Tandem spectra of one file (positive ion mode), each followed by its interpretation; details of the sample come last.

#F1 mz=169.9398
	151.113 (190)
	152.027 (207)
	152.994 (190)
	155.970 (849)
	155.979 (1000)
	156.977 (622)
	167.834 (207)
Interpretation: Likely inorganic or metal-containing ion. RT 6.4 min.

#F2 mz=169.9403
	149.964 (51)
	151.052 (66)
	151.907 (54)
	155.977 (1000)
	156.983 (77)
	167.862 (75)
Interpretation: Likely inorganic or metal-containing ion. RT 6.3 min.

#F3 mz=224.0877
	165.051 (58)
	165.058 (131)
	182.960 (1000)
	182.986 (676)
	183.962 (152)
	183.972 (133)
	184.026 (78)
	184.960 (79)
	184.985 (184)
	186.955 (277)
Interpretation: Likely inorganic or metal-containing ion. RT 6.4 min.

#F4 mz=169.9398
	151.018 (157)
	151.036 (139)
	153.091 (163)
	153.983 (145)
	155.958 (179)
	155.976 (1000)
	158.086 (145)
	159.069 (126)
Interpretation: Likely inorganic or metal-containing ion. A better scan would help confirm this. RT 6.5 min.

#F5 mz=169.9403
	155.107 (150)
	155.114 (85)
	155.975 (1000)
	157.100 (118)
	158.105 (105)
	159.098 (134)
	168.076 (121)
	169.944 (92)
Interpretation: Likely inorganic or metal-containing ion. A better scan would help confirm this. RT 6.3 min.

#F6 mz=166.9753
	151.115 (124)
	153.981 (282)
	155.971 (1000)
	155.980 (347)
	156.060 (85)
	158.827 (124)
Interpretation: Likely inorganic or metal-containing ion. A better scan would help confirm this. RT 6.4 min.

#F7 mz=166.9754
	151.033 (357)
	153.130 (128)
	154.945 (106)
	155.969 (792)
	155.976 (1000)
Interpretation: Likely inorganic or metal-containing ion. RT 6.4 min.

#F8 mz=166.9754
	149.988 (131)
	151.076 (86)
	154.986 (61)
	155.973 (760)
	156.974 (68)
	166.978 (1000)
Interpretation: Likely inorganic or metal-containing ion. RT 6.3 min.

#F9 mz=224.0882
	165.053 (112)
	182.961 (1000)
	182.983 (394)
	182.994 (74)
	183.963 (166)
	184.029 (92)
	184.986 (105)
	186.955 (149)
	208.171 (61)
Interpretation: Likely inorganic or metal-containing ion. RT 6.3 min.

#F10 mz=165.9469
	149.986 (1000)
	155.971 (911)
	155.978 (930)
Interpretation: Likely inorganic or metal-containing ion. RT 6.4 min.

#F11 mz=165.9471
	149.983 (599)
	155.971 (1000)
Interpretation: Likely inorganic or metal-containing ion. RT 6.3 min.

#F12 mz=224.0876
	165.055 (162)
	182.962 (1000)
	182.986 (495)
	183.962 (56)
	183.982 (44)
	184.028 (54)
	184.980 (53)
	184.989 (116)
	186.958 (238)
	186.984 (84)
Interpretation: Likely inorganic or metal-containing ion. RT 6.3 min.

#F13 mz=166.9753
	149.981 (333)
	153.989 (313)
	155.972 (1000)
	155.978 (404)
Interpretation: Likely inorganic or metal-containing ion. RT 6.4 min.

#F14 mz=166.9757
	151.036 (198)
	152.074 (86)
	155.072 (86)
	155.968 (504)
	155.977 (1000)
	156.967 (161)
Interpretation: Likely inorganic or metal-containing ion. RT 6.3 min.

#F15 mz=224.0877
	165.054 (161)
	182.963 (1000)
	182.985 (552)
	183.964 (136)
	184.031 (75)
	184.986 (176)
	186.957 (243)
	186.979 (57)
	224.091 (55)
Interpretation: Likely inorganic or metal-containing ion. RT 6.4 min.

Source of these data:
Source: Zostera marina
Sample: method: UPLC-QTOF DDA MS/MS, 1 uL injection; extract: surface-free whole leaf, methanol ASE; material: leaf
Project: Zostera 171106 CDWpeak 150-1200mz
Accession: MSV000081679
